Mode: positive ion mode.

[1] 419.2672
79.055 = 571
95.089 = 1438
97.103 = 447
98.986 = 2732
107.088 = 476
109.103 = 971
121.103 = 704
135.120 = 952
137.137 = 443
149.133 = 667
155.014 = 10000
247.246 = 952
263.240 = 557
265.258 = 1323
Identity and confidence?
By mass alone: 149.133 C11H17+, 79.055 C6H7+. Observed at 453 s.

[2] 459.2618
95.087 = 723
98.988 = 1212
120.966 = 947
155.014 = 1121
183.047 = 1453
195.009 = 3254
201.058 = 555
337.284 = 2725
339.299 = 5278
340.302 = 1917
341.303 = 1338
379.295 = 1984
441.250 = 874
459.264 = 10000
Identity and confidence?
Neutral losses: H2O to 441.250, HPO3 to 379.295. By mass alone: 95.087 C7H11+. Observed at 456 s.

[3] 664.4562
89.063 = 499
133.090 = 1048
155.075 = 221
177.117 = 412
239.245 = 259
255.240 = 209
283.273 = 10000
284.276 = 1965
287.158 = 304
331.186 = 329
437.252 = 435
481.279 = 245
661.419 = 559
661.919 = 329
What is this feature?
Best ion formula, uncertain: C32H67NNaO11+. Another ion of the same compound would help confirm this. Much of the strong signal is not assigned to this ion. Observed at 484 s.

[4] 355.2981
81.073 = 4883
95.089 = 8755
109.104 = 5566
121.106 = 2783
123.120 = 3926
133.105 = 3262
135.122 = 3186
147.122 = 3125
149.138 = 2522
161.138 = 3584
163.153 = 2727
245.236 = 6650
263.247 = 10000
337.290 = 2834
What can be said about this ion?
By mass alone: 163.153 C6H19N4O+, 149.138 C5H17N4O+. Observed at 487 s.

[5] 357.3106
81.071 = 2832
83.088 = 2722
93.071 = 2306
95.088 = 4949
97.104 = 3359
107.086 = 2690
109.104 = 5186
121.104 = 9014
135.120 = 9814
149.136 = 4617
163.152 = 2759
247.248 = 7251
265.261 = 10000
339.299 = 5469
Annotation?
Neutral losses: H2O to 339.299. By mass alone: 107.086 C8H11+, 93.071 C7H9+. Observed at 514 s.

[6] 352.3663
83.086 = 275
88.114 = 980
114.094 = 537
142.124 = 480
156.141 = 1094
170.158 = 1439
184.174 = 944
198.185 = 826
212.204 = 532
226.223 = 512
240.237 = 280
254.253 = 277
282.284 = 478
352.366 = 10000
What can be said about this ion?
By mass alone: 142.124 C8H16NO+, 83.086 C6H11+. Observed at 578 s.

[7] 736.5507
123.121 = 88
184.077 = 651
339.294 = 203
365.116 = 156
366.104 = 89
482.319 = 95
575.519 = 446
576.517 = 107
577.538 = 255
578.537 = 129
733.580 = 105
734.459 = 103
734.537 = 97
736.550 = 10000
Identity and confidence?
Best ion formula, uncertain: C39H79NO9P+. Observed at 597 s.

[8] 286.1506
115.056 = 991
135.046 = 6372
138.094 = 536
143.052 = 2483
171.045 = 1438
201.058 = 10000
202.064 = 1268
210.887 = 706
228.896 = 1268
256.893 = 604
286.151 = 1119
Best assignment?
Tentative formulas, best first: C14H24NO3S+ (score 0.20, explains 75%). Observed at 644 s.

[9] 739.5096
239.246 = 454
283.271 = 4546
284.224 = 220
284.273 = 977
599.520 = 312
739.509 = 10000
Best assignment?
Best ion formula, uncertain: C39H74NNaO8P+. The selected precursor is its M+1 isotope peak. Observed at 692 s.

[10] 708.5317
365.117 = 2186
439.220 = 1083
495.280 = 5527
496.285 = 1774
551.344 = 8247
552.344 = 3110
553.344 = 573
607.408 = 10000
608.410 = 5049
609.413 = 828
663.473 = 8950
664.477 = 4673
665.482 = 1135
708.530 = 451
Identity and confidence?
Neutral losses: C2H7N to 663.473. Tentative formulas, best first: C41H75NO6P+ (score 0.24, explains 96%). Observed at 705 s.

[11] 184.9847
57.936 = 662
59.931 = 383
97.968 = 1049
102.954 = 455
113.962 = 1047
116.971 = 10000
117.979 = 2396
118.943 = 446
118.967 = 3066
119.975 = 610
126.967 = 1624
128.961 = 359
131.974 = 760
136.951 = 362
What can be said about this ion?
Likely inorganic or metal-containing ion. Estimated probability 0.80. Observed at 794 s.

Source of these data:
Source given for the study: food metagenome
Mass spectrometer: maXis
Setting: solid material, frozen
Material: Chocolate_syrup_thin_type
Food category: food_source_plant
Method: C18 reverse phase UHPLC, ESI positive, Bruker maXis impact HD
Extract: ethanol-water (19:1)
Dataset: GFOP - Food - Beverage - Data set 1
